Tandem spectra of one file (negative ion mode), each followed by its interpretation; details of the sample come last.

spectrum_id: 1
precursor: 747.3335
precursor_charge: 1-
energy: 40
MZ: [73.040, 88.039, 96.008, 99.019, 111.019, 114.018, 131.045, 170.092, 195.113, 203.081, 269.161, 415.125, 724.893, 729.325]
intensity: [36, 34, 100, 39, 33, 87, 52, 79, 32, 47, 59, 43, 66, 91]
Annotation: Precursor loses H2O to 729.325. Ranked ion formulas (unconfirmed): C37H51N2O14- (score 0.25, explains 90%). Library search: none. Retention time: 320 s.

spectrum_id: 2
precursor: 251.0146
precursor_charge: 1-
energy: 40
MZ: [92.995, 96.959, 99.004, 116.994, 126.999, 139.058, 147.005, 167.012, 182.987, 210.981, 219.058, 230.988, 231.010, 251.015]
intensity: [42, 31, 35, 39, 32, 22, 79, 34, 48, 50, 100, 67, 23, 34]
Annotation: Best ion formula, uncertain: C9H6F3O5-. Another ion of the same compound would help confirm this. The spectrum may be mixed. Retention time: 324 s.

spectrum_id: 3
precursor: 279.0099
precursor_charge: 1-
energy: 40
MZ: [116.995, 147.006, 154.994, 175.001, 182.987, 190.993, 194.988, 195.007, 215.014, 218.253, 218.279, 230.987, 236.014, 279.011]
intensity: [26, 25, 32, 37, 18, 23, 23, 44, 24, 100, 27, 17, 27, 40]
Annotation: Best ion formula, uncertain: C10H6F3O6-. Another ion of the same compound would help confirm this. Retention time: 326 s.

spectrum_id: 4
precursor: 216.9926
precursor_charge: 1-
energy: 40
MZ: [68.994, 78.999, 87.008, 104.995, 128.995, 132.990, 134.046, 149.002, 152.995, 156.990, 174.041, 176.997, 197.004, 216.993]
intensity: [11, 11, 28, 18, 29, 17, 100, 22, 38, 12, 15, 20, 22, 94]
assignment: ["CF3-", null, null, "C4F3-", null, null, null, null, "C5HF4O- (CHFO2 lost)", "C4HF4O2- (C2HFO lost)", null, null, null, "precursor"]
Annotation: Best ion formula, uncertain: C6H2F5O3-. (p = 0.56) The spectrum may be mixed. Retention time: 321 s.

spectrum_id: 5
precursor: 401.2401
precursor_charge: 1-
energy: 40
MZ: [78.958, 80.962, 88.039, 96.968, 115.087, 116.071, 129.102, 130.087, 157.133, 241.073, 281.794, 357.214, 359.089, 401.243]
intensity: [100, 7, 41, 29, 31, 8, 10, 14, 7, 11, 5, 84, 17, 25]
assignment: [null, null, "C3H6NO2-", null, "C5H11N2O-", "C5H10NO2-", "C6H13N2O-", "C6H12NO2-", "C8H17N2O-", "C11H13O6-", null, "C16H29N4O5- (C2H4O lost)", null, "precursor"]
Annotation: C18H33N4O6-; most likely C18H34N4O6 as [M-H]-. No structure assigned. (p = 0.87) The spectrum may be mixed. Retention time: 324 s.

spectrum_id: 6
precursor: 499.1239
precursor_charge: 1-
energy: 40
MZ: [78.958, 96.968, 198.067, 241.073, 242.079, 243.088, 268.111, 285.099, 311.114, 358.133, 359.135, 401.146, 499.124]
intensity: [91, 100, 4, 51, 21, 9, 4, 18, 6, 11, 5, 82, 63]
assignment: ["O3P-", "H2O4P-", null, null, null, null, null, null, null, "C18H21N3O3P-", null, "C19H21N4O6- (H3PO4 lost)", "precursor"]
Annotation: Best ion formula, uncertain: C19H24N4O10P-. (p = 0.55). Retention time: 326 s.

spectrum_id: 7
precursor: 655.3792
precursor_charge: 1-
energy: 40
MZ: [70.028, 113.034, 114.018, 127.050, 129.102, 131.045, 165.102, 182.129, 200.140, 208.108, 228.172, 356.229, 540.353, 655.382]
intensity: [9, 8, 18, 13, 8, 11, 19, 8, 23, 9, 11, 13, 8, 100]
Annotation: Ranked ion formulas (unconfirmed): C33H55N2O11- (score 0.30, explains 100%). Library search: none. Retention time: 323 s.

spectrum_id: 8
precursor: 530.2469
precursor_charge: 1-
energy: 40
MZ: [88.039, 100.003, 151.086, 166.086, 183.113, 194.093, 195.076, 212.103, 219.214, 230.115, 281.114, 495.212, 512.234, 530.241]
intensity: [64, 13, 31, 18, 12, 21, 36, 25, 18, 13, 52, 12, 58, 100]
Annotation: Precursor loses H2O to 512.234, H2O + NH3 to 495.212. Ranked ion formulas (unconfirmed): C20H41N3O11P- (score 0.48, explains 95%); C28H34F2N3O5- (score 0.16, explains 96%); C27H36N3O8- (score 0.15, explains 92%). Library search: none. Retention time: 326 s.

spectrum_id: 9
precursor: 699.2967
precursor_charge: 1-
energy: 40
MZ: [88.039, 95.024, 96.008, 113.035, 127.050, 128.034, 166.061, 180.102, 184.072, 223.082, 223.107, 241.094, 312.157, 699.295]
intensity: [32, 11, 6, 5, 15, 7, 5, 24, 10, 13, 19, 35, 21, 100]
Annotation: Formula: undetermined. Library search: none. Retention time: 321 s.

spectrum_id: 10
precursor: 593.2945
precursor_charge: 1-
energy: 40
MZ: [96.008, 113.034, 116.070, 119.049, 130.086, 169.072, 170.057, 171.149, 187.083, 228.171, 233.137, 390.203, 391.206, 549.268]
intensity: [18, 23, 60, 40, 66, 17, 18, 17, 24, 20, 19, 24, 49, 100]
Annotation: Formula: undetermined. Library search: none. Retention time: 326 s.

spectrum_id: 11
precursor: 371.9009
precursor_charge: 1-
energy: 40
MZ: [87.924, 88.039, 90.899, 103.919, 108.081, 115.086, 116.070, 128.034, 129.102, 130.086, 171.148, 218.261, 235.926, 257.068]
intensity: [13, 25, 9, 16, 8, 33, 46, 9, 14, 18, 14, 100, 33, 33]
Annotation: Formula: undetermined. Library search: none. Retention time: 325 s.

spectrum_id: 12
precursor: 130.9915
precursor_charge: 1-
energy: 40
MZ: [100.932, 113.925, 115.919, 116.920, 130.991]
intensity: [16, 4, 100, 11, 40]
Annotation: Reads as inorganic or metal-containing ion. (p = 0.80) The spectrum may be mixed. Retention time: 322 s.

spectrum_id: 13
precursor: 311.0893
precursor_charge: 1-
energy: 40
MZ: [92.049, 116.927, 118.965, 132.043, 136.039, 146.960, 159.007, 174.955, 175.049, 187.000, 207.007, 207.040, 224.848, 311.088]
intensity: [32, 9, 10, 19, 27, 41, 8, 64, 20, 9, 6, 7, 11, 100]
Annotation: [M-H]- of C14H12N6O3; best candidate, uncertain: Pteroic acid, Nc1nc(O)c2nc(CNc3ccc(C(=O)O)cc3)cnc2n1. The spectrum may be mixed. Retention time: 322 s.

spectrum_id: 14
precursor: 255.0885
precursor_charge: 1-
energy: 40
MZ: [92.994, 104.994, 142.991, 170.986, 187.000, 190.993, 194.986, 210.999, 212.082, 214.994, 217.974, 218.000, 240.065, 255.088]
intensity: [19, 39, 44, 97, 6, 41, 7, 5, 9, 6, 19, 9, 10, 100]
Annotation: C13H11N4O2-; most likely C13H12N4O2 as [M-H]-. No structure assigned. Much of the strong signal is not assigned to this ion. The spectrum may be mixed. Retention time: 326 s.

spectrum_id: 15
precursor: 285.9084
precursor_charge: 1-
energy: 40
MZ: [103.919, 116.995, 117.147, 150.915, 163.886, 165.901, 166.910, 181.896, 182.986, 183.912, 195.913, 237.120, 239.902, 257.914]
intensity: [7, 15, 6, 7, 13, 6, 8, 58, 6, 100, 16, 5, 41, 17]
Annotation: Reads as inorganic or metal-containing ion. (p = 0.80). Retention time: 320 s.

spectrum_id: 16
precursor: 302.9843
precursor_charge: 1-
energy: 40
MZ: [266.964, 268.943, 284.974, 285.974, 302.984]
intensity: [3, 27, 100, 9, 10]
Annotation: Reads as inorganic or metal-containing ion. (p = 0.80). Retention time: 324 s.

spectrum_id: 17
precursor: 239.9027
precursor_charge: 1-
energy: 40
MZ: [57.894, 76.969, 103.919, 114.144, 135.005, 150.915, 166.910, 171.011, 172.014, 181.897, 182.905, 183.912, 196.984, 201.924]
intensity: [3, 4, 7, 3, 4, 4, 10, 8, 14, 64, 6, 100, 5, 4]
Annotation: Reads as inorganic or metal-containing ion. (p = 0.80). Retention time: 320 s.

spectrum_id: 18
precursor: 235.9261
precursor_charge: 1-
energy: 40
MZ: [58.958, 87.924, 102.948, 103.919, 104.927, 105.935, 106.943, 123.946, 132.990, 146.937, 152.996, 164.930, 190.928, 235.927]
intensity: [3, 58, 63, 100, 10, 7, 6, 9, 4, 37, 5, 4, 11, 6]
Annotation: Reads as inorganic or metal-containing ion. (p = 0.80). Retention time: 321 s.

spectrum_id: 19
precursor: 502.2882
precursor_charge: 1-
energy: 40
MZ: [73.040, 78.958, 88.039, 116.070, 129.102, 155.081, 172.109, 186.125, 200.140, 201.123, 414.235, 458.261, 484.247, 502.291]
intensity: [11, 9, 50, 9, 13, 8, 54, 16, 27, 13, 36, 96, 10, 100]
assignment: ["C2H5N2O-", null, "C3H6NO2-", "C5H10NO2-", "C6H13N2O-", "C7H11N2O2-", "C7H14N3O2-", "C8H16N3O2-", "C9H18N3O2-", "C9H17N2O3-", "C18H32N5O6- (C4H8O2 lost)", "C20H36N5O7- (C2H4O lost)", null, "precursor"]
Annotation: Best ion formula, uncertain: C22H40N5O8-. (p = 0.80). Retention time: 327 s.

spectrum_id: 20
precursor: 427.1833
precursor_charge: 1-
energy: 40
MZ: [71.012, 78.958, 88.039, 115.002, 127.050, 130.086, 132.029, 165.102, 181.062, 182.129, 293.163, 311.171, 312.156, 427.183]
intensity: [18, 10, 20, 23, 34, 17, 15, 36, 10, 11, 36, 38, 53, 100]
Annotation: Ranked ion formulas (unconfirmed): C18H27N4O8- (score 0.16, explains 90%). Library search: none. Retention time: 323 s.

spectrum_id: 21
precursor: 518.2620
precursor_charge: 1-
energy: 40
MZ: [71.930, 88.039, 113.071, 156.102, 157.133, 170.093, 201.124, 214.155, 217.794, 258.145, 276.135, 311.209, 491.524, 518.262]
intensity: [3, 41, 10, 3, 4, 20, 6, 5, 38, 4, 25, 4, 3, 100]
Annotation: Formula: undetermined. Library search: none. Retention time: 325 s.

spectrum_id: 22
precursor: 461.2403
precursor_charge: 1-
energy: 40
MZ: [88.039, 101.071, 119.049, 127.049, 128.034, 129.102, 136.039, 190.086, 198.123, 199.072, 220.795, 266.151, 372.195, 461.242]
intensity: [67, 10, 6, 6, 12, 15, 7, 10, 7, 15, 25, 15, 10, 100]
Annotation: Formula: undetermined. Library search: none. Retention time: 322 s.

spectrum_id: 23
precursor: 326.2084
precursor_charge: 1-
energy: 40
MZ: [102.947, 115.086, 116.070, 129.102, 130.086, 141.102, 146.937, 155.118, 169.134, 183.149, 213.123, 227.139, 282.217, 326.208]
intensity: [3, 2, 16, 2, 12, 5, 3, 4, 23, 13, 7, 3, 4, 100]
assignment: [null, "C5H11N2O-", "C5H10NO2-", "C6H13N2O-", "C6H12NO2-", "C7H13N2O-", null, "C8H15N2O-", "C9H17N2O-", "C10H19N2O-", "C10H17N2O3-", "C11H19N2O3- (C5H9NO lost)", "C15H28N3O2- (CO2 lost)", "precursor"]
Annotation: C16H28N3O4-; most likely C16H29N3O4 as [M-H]-. No structure assigned. (p = 0.98). Retention time: 327 s.
Candidates for C16H29N3O4 [M-H]-, with the chance of each: Ile-Pro-Val, CCC(C)C(N)C(=O)N1CCCC1C(=O)NC(C(=O)O)C(C)C, p=0.18; Leu-Pro-Val, CC(C)CC(N)C(=O)N1CCCC1C(=O)NC(C(=O)O)C(C)C, p=0.04; other, p=0.78

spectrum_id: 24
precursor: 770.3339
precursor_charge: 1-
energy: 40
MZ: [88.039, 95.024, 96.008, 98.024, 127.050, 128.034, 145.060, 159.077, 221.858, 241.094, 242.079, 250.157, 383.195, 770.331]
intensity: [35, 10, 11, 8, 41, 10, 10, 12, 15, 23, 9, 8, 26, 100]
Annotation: Formula: undetermined. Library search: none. Retention time: 324 s.

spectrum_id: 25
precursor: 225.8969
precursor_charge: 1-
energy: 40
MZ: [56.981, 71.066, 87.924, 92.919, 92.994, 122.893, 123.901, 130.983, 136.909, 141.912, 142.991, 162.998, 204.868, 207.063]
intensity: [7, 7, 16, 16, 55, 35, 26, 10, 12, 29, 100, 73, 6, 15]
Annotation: Reads as inorganic or metal-containing ion. (p = 0.80). Retention time: 324 s.

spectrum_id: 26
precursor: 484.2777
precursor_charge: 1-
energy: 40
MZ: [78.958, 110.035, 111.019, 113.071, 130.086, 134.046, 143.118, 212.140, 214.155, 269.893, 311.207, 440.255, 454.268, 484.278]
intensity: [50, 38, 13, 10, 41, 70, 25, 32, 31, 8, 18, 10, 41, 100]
assignment: [null, "C4H4N3O-", "C4H3N2O2-", "C5H9N2O-", "C6H12NO2-", null, "C7H15N2O-", "C10H18N3O2-", "C10H20N3O2-", null, null, null, "C21H36N5O6- (CH2O lost)", "precursor"]
Annotation: Best ion formula, uncertain: C22H38N5O7-. Another ion of the same compound would help confirm this. (p = 0.78). Retention time: 327 s.

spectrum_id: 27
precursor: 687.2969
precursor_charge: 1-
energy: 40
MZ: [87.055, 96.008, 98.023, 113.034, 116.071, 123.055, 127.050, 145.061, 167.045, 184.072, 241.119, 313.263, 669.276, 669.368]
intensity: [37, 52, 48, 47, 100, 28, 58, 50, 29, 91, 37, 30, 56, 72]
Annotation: Formula: undetermined. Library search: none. The spectrum may be mixed. Retention time: 320 s.

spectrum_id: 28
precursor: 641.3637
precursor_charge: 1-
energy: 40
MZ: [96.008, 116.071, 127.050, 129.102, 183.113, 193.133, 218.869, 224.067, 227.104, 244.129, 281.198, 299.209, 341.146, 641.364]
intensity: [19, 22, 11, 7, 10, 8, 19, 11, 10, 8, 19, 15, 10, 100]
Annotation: Formula: undetermined. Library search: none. Retention time: 327 s.

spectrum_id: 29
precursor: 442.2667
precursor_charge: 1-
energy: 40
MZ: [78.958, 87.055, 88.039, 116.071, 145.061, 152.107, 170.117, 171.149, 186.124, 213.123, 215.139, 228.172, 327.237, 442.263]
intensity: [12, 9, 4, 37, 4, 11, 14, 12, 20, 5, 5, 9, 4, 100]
assignment: [null, "C3H7N2O-", "C3H6NO2-", "C5H10NO2-", "C5H9N2O3-", "C9H14NO-", "C9H16NO2-", "C9H19N2O-", "C8H16N3O2-", "C10H17N2O3-", "C10H19N2O3-", "C11H22N3O2-", "C16H31N4O3-", "precursor"]
Annotation: Best ion formula, uncertain: C20H36N5O6-. Another ion of the same compound would help confirm this. (p = 0.74). Retention time: 327 s.

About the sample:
Source: Edwardsiella tarda
Instrument: Agilent 6470A
Medium: M9 minimal medium
Strain: ATCC 15947
Material: Bacterial cells
Treatment: exogenous L-arginine
Time: 5 h
Sample metadata: sample source: Wild-type
Dataset: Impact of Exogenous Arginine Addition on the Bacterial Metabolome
